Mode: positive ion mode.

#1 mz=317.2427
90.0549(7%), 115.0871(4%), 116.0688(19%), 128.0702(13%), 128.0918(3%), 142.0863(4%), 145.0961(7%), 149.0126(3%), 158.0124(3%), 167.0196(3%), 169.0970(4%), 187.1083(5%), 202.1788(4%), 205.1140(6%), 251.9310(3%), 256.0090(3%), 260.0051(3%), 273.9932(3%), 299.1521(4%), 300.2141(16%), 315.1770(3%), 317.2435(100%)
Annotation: Best ion formula, uncertain: C16H33N2O4+. tR 149 s.

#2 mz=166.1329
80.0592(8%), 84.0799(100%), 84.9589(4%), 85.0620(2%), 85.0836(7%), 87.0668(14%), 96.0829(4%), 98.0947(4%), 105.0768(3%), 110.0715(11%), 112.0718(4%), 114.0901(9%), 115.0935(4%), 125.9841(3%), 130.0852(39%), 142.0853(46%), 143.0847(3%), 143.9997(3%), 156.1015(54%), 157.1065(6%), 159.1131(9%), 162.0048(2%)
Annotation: Best ion formula, uncertain: C9H16N3+. Some main peaks are unassigned, so the spectrum may be mixed. tR 148 s.

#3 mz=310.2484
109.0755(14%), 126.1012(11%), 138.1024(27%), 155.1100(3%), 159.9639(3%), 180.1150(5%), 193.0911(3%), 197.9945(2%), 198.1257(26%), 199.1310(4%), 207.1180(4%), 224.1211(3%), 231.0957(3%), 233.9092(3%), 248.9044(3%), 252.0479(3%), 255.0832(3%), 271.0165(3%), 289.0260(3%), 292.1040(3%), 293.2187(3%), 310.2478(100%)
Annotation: Formula candidates: C17H32N3O2+ (37% of fragment height). If right, neutral C17H31N3O2, [M+H]+. Under C17H32N3O2+: peaks explained: 138.1024 C7H12N3+, 126.1012 C6H12N3+, 109.0755 C6H9N2+. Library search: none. tR 144 s.

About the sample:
Sample origin: Mus musculus
Instrument: maXis
Study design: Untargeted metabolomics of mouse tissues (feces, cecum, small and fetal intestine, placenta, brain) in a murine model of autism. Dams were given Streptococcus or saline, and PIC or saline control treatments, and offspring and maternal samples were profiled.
Title: CalTech murine model autism study
